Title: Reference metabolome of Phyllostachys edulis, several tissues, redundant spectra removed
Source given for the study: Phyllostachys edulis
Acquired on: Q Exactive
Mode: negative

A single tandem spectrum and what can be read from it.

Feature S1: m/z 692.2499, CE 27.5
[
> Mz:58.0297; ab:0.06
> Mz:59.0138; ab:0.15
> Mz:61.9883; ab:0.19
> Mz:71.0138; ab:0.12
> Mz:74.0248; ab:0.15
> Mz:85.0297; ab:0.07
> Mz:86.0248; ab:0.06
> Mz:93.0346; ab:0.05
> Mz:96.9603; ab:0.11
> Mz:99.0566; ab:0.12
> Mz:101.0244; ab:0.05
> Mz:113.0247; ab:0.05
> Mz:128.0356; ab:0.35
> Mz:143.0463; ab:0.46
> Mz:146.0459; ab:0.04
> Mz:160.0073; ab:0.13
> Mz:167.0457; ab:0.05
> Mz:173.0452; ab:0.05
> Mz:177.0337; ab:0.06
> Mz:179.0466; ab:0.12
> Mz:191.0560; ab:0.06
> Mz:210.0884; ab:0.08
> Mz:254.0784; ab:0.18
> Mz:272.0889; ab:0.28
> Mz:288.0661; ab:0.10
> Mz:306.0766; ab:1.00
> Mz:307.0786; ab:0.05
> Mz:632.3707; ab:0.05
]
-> Small ions: 143.0463 C5H7N2O3-, 128.0356 C5H6NO3-, 99.0566 C4H7N2O-, 86.0248 C3H4NO2-, 85.0297 C4H5O2-, 74.0248 C2H4NO2-, 71.0138 C3H3O2-, 59.0138 C2H3O2-, 58.0297 C2H4NO-.
